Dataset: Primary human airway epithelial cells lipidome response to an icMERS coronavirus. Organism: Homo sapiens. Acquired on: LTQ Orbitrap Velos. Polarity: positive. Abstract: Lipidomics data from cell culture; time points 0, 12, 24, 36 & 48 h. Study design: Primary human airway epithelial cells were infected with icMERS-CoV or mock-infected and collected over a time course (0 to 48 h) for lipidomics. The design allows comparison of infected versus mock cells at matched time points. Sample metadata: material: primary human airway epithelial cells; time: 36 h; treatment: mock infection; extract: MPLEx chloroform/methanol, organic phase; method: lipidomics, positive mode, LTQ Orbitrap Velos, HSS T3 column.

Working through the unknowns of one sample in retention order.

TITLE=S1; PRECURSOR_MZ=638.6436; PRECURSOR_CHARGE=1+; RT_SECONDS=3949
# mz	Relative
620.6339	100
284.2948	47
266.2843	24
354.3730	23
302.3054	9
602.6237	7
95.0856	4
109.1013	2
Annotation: Likely the lipid Cer 41:0;O2 (C41H83NO3, [M+H]+). Confidence 0.82.
Peak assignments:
- 620.6339: C41H82NO2+ loss of H2O
- 602.6237: C41H80NO+ loss of 2 H2O
- 354.3730: C23H48NO+
- 302.3054: C18H40NO2+
- 284.2948: C18H38NO+
- 266.2843: C18H36N+

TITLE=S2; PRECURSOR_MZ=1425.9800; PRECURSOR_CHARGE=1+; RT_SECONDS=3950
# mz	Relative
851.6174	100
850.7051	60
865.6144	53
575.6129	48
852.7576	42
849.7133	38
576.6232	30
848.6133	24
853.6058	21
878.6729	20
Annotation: Best ion formula, uncertain: C79H143O17P2+. Another ion of the same compound would help confirm this. Some main peaks are unassigned, so the spectrum may be mixed.

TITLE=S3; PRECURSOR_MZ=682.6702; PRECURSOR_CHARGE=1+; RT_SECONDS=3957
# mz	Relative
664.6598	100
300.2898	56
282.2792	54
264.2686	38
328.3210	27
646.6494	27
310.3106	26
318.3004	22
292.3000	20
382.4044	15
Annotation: Likely formula C43H87NO4 ([M+H]+, ion C43H88NO4+). Confidence 0.97.
Peak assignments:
- 664.6598: C43H86NO3+ loss of H2O
- 646.6494: C43H84NO2+ loss of 2 H2O
- 382.4044: C25H52NO+
- 328.3210: C20H42NO2+
- 318.3004: C18H40NO3+
- 310.3106: C20H40NO+
- 300.2898: C18H38NO2+
- 292.3000: C20H38N+
- 282.2792: C18H36NO+
- 264.2686: C18H34N+

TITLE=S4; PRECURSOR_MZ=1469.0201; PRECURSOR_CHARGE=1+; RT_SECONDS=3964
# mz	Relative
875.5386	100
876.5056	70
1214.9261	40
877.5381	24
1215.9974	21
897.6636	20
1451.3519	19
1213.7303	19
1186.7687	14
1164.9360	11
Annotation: Best ion formula, uncertain: C81H148NO17P2+. Some main peaks are unassigned, so the spectrum may be mixed.

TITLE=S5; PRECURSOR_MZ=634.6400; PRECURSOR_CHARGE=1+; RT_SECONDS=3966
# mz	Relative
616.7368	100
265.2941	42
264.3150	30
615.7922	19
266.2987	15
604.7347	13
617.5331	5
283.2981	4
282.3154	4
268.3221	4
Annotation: Best ion formula, uncertain: C42H82NO2+. What was isolated is the M+2 isotope of that ion.

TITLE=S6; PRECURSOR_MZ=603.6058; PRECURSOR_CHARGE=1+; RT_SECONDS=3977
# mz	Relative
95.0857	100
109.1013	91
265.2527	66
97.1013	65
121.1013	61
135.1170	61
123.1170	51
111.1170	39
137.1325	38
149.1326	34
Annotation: Candidate ion formulas, none certain: C41H79O2+ (92% of fragment height). Under C41H79O2+: fragments: 265.2527 C18H33O+, 149.1326 C11H17+, 137.1325 C10H17+, 135.1170 C10H15+, 123.1170 C9H15+, 121.1013 C9H13+, 111.1170 C8H15+, 109.1013 C8H13+, 97.1013 C7H13+, 95.0857 C7H11+.

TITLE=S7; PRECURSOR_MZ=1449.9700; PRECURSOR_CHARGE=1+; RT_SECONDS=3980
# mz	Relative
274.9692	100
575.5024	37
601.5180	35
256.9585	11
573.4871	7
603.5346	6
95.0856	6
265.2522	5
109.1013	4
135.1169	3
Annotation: Best ion formula, uncertain: C79H144NaO17P2+. Confidence 0.64.
Peak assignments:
- 274.9692: C3H10NaO9P2+
- 256.9585: C3H8NaO8P2+
- 95.0856: C7H11+

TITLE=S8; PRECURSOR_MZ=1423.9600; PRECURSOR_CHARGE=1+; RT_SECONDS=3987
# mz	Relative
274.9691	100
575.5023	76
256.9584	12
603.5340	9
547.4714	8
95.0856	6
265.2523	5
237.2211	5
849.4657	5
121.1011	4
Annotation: Tentatively the lipid CL 68:4 (C77H142O17P2, [M+Na]+). Confidence 0.53.
Peak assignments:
- 265.2523: C18H33O+
- 256.9584: C3H8NaO8P2+
- 237.2211: C16H29O+
- 121.1011: C9H13+
- 95.0856: C7H11+

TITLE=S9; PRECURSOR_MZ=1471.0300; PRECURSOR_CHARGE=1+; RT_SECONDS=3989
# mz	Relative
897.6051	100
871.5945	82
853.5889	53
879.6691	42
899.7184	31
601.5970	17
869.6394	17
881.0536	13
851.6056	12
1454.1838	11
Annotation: Best ion formula, uncertain: C81H148NO17P2+. What was isolated is the M+2 isotope of that ion.

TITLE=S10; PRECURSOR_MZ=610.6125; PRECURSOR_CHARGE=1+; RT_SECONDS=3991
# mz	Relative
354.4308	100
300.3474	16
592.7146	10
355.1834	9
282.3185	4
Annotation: Composition C39H80NO3+; not identified further. This scan alone may not settle the call.

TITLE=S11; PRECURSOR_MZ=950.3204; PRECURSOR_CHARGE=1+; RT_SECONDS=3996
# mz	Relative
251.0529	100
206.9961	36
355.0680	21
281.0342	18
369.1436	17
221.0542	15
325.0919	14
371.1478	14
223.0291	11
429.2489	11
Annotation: Likely siloxane background ion. This scan alone may not settle the call. Confidence 0.93.

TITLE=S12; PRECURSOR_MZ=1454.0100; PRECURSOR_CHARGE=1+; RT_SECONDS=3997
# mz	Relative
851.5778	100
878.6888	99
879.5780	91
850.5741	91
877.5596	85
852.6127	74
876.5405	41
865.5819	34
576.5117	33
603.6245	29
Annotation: Best ion formula, uncertain: C81H147O17P2+. Another ion of the same compound would help confirm this. Some main peaks are unassigned, so the spectrum may be mixed.

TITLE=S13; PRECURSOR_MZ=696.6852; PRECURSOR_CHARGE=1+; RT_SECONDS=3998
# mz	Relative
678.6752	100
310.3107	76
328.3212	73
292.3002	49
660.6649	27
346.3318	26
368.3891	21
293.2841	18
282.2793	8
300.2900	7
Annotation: Tentatively the lipid Cer 44:0;O3 (C44H89NO4, [M+H]+). Confidence 0.61.
Peak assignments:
- 678.6752: C44H88NO3+ loss of H2O
- 660.6649: C44H86NO2+ loss of 2 H2O
- 368.3891: C24H50NO+
- 346.3318: C20H44NO3+
- 328.3212: C20H42NO2+
- 310.3107: C20H40NO+
- 300.2900: C18H38NO2+
- 293.2841: C20H37O+
- 292.3002: C20H38N+
- 282.2793: C18H36NO+

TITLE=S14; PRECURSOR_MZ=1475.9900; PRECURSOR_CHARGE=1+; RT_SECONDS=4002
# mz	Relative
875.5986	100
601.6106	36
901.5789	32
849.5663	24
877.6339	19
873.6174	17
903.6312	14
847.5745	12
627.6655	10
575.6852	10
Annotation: Best ion formula, uncertain: C81H146NaO17P2+. This scan alone may not settle the call. Some main peaks are unassigned, so the spectrum may be mixed.

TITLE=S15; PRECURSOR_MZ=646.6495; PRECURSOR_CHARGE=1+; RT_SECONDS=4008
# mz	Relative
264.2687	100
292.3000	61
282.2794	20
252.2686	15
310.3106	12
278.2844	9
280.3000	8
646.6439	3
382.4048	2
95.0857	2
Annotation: Best ion formula, uncertain: C43H84NO2+. Confidence 0.73.
Peak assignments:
- 646.6439: C43H84NO2+ (precursor)
- 310.3106: C20H40NO+
- 292.3000: C20H38N+
- 282.2794: C18H36NO+
- 280.3000: C19H38N+
- 278.2844: C19H36N+
- 264.2687: C18H34N+
- 252.2686: C17H34N+

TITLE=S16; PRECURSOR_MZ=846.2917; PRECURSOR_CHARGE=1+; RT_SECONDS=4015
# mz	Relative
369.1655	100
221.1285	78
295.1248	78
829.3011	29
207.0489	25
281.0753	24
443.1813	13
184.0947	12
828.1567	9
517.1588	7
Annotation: Likely siloxane background ion. This scan alone may not settle the call. Confidence 0.93.

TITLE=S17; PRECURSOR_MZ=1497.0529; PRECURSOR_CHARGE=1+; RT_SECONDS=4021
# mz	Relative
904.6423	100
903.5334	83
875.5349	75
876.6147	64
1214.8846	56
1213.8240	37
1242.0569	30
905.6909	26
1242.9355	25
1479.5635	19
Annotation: Best ion formula, uncertain: C83H152NO17P2+. Some main peaks are unassigned, so the spectrum may be mixed.

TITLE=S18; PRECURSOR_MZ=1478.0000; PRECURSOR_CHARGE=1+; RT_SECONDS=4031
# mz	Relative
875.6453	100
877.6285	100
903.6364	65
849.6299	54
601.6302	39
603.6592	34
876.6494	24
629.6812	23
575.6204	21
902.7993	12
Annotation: Best ion formula, uncertain: C81H148NaO17P2+. This scan alone may not settle the call. Some main peaks are unassigned, so the spectrum may be mixed.

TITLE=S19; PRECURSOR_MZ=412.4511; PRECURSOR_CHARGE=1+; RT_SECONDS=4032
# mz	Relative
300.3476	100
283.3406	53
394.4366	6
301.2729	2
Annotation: Best ion formula, uncertain: C27H58NO+. Some main peaks are unassigned, so the spectrum may be mixed.

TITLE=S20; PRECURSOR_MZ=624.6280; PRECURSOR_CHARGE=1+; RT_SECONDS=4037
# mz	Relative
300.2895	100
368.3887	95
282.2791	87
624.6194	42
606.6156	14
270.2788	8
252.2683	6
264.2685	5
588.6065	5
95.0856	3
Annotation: Likely the lipid Cer 40:0;O2 (C40H81NO3, [M+H]+). Confidence 0.89.
Peak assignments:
- 606.6156: C40H80NO2+ loss of H2O
- 588.6065: C40H78NO+ loss of 2 H2O
- 368.3887: C24H50NO+
- 300.2895: C18H38NO2+
- 282.2791: C18H36NO+
- 270.2788: C17H36NO+
- 264.2685: C18H34N+
- 252.2683: C17H34N+

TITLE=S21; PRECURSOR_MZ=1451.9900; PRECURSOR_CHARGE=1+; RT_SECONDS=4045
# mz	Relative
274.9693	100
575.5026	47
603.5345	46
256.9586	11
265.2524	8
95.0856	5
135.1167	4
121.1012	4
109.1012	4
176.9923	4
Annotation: Likely formula C79H146O17P2 ([M+Na]+, ion C79H146NaO17P2+). Class: Glycerophospholipids. Confidence 0.79.
Peak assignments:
- 274.9693: C3H10NaO9P2+
- 265.2524: C18H33O+
- 256.9586: C3H8NaO8P2+
- 135.1167: C10H15+
- 95.0856: C7H11+

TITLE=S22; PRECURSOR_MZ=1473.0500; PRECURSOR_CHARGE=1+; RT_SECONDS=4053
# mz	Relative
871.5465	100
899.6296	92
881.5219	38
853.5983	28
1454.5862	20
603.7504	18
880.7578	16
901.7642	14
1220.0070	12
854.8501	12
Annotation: Best ion formula, uncertain: C81H152NO17P2+. Some main peaks are unassigned, so the spectrum may be mixed.

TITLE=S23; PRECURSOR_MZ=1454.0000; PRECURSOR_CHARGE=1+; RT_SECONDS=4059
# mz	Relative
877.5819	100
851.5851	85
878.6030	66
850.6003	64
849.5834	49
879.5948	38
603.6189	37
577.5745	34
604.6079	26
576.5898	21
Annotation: Best ion formula, uncertain: C79H146NaO17P2+. What was isolated is the M+2 isotope of that ion.

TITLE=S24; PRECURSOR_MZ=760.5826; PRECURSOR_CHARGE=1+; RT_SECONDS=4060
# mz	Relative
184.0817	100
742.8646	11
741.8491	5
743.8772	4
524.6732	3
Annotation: Best ion formula, uncertain: C42H83NO8P+.

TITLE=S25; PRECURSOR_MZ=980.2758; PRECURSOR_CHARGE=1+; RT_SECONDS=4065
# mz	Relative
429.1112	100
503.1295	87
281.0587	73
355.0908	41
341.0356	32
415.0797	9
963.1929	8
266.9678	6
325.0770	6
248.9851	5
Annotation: Likely siloxane background ion. This scan alone may not settle the call. Confidence 0.93.

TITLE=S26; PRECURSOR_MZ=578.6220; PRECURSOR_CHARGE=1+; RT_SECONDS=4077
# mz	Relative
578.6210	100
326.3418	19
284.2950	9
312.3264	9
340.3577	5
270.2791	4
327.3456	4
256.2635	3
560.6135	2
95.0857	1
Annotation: [M+H]+ of C39H79NO; a weak lead is N-octadecylhenicosanamide, CCCCCCCCCCCCCCCCCCCCC(=O)NCCCCCCCCCCCCCCCCCC or something close to it. Confidence 0.53.
Peak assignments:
- 578.6210: C39H80NO+ (precursor)
- 560.6135: C39H78N+ loss of H2O
- 340.3577: C22H46NO+
- 326.3418: C21H44NO+
- 312.3264: C20H42NO+
- 284.2950: C18H38NO+
- 270.2791: C17H36NO+
- 256.2635: C16H34NO+
- 95.0857: C7H11+
Candidates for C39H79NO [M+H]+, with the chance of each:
- N-octadecylhenicosanamide, CCCCCCCCCCCCCCCCCCCCC(=O)NCCCCCCCCCCCCCCCCCC: 24%
- CCCCCCCCCCCCCCCCCCCCCC(=O)NCCCCCCCCCCCCCCCCC (in silico): 3%
- CCCCCCCCCCCCCCCCCCCCCCNC(=O)CCCCCCCCCCCCCCCC (in silico): 3%
- something else: 70%

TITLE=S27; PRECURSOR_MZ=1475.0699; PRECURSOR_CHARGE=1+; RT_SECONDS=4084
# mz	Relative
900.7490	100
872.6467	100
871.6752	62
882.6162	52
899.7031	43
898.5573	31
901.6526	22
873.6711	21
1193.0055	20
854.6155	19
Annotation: Best ion formula, uncertain: C81H154NO17P2+. Some main peaks are unassigned, so the spectrum may be mixed.

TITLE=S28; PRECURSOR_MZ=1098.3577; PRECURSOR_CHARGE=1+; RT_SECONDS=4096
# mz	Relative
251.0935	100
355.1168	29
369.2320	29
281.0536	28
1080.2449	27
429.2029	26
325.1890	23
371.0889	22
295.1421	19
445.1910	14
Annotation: Likely siloxane background ion. This scan alone may not settle the call. Confidence 0.93.

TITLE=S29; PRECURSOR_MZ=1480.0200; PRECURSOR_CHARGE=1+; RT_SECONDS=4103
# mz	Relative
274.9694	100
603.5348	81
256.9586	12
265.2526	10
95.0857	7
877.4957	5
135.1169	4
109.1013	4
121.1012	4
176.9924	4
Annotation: Likely formula C81H150O17P2 ([M+Na]+, ion C81H150NaO17P2+). Class: Glycerophospholipids. Confidence 0.74.
Peak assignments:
- 274.9694: C3H10NaO9P2+
- 265.2526: C18H33O+
- 256.9586: C3H8NaO8P2+
- 135.1169: C10H15+
- 109.1013: C8H13+
- 95.0857: C7H11+

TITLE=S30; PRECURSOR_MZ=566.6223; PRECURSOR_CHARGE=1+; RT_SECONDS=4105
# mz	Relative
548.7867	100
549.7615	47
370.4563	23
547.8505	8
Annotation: Best ion formula, uncertain: C38H80NO+. This scan alone may not settle the call.

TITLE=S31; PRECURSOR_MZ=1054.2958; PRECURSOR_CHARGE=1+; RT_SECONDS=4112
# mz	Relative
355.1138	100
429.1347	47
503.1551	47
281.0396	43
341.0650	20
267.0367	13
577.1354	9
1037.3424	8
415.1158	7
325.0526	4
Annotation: Likely siloxane background ion. This scan alone may not settle the call. Confidence 0.93.

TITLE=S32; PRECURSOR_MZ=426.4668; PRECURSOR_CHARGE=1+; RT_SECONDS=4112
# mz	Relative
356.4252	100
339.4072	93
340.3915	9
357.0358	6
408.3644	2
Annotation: Best ion formula, uncertain: C28H60NO+.

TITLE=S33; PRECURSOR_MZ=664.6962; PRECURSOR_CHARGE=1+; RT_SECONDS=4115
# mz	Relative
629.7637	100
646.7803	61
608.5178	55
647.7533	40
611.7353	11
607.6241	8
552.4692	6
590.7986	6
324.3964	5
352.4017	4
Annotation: Composition C44H90NO2+; not identified further. This scan alone may not settle the call. Some main peaks are unassigned, so the spectrum may be mixed.

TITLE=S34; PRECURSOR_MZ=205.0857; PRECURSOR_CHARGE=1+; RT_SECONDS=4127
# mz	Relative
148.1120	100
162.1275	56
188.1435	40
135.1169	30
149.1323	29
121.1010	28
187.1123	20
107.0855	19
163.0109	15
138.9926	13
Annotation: Best ion formula, uncertain: C12H13O3+. The call may need more than this one scan.
